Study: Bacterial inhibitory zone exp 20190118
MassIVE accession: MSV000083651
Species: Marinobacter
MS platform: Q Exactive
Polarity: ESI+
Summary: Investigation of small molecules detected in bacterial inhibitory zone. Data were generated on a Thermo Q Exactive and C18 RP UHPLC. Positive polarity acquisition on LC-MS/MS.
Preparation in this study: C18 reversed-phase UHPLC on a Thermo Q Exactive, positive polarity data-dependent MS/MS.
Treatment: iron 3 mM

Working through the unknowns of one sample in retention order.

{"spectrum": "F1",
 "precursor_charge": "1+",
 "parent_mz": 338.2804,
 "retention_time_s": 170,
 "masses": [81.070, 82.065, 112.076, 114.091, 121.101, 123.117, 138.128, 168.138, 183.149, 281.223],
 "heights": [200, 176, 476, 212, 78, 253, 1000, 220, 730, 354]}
C19H36N3O2+; most likely C19H35N3O2 as [M+H]+. No structure assigned.
Peak assignments: 81.070 C6H9+; 82.065 C5H8N+; 112.076 C6H10NO+; 114.091 C6H12NO+; 121.101 C9H13+; 123.117 C9H15+; 138.128 C9H16N+; 168.138 C10H18NO+; 183.149 C10H19N2O+; 281.223 C16H29N2O2+ loss of C3H7N

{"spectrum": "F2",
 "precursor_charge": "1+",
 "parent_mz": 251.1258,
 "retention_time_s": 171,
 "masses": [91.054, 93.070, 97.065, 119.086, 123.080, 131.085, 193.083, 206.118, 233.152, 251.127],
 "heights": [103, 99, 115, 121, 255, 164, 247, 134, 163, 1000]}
Best ion formula, uncertain: C12H20NaO4+.
Peak assignments: 91.054 C7H7+; 93.070 C7H9+; 97.065 C6H9O+; 119.086 C9H11+; 131.085 C10H11+; 193.083 C9H14NaO3+ loss of C3H6O; 251.127 C12H20NaO4+ (precursor)

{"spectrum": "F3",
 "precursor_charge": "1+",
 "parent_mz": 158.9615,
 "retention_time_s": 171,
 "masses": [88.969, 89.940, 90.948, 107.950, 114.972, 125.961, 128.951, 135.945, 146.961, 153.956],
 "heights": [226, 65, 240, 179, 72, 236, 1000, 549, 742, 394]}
Reads as inorganic or metal-containing ion.

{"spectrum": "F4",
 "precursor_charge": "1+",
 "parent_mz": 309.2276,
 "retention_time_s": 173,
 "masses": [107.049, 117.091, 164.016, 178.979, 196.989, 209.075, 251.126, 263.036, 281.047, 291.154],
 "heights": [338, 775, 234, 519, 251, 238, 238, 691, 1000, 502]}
Composition C15H33O6+; not identified further. A better scan would help confirm this. Some main peaks are unassigned, so the spectrum may be mixed.

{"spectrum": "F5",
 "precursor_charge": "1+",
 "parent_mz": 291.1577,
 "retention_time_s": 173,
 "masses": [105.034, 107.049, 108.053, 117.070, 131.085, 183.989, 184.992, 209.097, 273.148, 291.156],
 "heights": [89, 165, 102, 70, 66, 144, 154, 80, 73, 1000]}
C15H24NaO4+; most likely C15H24O4 as [M+Na]+. No structure assigned. A better scan would help confirm this.
Peak assignments: 105.034 C7H5O+; 107.049 C7H7O+; 117.070 C9H9+; 131.085 C10H11+; 273.148 C15H22NaO3+ loss of H2O; 291.156 C15H24NaO4+ (precursor)

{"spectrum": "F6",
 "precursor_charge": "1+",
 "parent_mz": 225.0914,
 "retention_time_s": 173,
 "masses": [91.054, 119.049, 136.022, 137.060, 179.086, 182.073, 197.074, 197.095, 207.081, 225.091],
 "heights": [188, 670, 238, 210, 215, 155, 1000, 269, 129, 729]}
Composition C15H13O2+; not identified further.
Peak assignments: 91.054 C7H7+; 119.049 C8H7O+; 137.060 C8H9O2+ loss of C7H4; 179.086 C14H11+ loss of CH2O2; 182.073 C13H10O+•; 197.095 C14H13O+ loss of CO; 207.081 C15H11O+ loss of H2O; 225.091 C15H13O2+ (precursor)
Candidates for C15H12O2 [M+H]+, with the chance of each: S-dalbergione, C=CC(C1=CC(=O)C=CC1=O)c1ccccc1 (4%); CC1=CC(=O)C(C=Cc2ccccc2)=CC1=O (4%); 2-methyl-5-(1-phenylethenyl)cyclohexa-2,5-diene-1,4-dione, C=C(C1=CC(=O)C(C)=CC1=O)c1ccccc1 (3%); none of these (89%)

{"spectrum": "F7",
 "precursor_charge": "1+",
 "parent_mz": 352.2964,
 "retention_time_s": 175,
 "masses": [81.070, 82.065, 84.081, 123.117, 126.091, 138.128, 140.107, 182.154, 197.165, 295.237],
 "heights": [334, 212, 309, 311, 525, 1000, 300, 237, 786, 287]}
C20H38N3O2+; most likely C20H37N3O2 as [M+H]+. No structure assigned.
Peak assignments: 81.070 C6H9+; 82.065 C5H8N+; 84.081 C5H10N+; 123.117 C9H15+; 126.091 C7H12NO+; 138.128 C9H16N+; 140.107 C8H14NO+; 182.154 C11H20NO+; 197.165 C11H21N2O+; 295.237 C17H31N2O2+ loss of C3H7N

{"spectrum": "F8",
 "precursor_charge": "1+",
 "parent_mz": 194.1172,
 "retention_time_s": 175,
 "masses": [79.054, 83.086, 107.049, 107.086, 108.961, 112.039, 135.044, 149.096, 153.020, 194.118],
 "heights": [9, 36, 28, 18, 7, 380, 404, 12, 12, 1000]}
C11H16NO2+; most likely C11H15NO2 as [M+H]+. No structure assigned.
Peak assignments: 83.086 C6H11+; 107.049 C7H7O+ loss of C4H9NO; 107.086 C8H11+ loss of C3H5NO2; 112.039 C5H6NO2+ loss of C6H10; 135.044 C8H7O2+ loss of C3H9N; 194.118 C11H16NO2+ (precursor)
Candidates for C11H15NO2 [M+H]+, with the chance of each: N-cyclohexylfuran-2-carboxamide, O=C(NC1CCCCC1)c1ccco1 (42%); none of these (58%)

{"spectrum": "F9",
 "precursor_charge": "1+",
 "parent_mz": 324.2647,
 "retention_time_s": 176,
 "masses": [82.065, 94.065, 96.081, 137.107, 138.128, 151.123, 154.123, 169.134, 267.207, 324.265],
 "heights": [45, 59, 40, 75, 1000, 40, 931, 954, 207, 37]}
Best ion formula, uncertain: C18H34N3O2+.
Peak assignments: 82.065 C5H8N+; 94.065 C6H8N+; 137.107 C8H13N2+; 138.128 C9H16N+; 154.123 C9H16NO+; 169.134 C9H17N2O+; 267.207 C15H27N2O2+ loss of C3H7N; 324.265 C18H34N3O2+ (precursor)

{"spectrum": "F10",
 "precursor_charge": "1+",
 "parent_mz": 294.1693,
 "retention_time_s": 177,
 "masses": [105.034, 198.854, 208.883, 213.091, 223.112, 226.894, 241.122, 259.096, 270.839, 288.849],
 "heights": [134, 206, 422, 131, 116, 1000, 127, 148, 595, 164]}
Best ion formula, uncertain: C14H25NNaO4+. Another ion of the same compound would help confirm this. Some main peaks are unassigned, so the spectrum may be mixed.

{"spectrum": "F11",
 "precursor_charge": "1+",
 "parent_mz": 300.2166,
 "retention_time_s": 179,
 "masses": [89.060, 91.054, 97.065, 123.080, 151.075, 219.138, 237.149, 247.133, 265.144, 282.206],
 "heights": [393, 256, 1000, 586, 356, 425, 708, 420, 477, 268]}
Best ion formula, uncertain: C16H30NO4+.
Peak assignments: 91.054 C7H7+; 97.065 C6H9O+; 151.075 C9H11O2+; 219.138 C14H19O2+ loss of C2H11NO2; 237.149 C14H21O3+ loss of C2H9NO; 282.206 C16H28NO3+ loss of H2O

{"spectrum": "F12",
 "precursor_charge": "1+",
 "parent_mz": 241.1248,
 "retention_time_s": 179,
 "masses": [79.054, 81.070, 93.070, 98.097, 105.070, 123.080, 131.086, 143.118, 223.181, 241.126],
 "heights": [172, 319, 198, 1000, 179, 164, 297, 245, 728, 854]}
Fragments with one fitting formula: 105.070 C8H9+, 93.070 C7H9+, 81.070 C6H9+, 79.054 C6H7+. No confident formula. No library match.

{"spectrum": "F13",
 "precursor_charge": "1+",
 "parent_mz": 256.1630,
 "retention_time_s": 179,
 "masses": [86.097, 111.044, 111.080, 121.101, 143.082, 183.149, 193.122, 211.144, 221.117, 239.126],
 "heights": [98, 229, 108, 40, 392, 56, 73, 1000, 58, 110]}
C12H22N3O3+; most likely C12H21N3O3 as [M+H]+. No structure assigned.
Peak assignments: 86.097 C5H12N+; 111.044 C6H7O2+; 111.080 C7H11O+; 143.082 C6H11N2O2+; 183.149 C10H19N2O+ loss of C2H3NO2; 211.144 C11H19N2O2+ loss of CH3NO

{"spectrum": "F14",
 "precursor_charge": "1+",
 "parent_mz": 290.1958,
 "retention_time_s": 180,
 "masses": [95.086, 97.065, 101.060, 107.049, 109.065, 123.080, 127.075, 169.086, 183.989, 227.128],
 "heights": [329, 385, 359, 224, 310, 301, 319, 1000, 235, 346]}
C14H28NO5+; most likely C14H24O5 as [M+NH4]+. No structure assigned.
Peak assignments: 95.086 C7H11+; 97.065 C6H9O+; 101.060 C5H9O2+; 107.049 C7H7O+; 109.065 C7H9O+; 127.075 C7H11O2+; 227.128 C12H19O4+ loss of C2H9NO

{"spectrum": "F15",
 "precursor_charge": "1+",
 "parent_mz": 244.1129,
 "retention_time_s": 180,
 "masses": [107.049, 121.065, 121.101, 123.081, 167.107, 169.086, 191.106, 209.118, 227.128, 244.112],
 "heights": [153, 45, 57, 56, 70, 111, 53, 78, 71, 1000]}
Fragments with one fitting formula: 121.101 C9H13+, 121.065 C8H9O+, 107.049 C7H7O+. No confident formula. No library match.
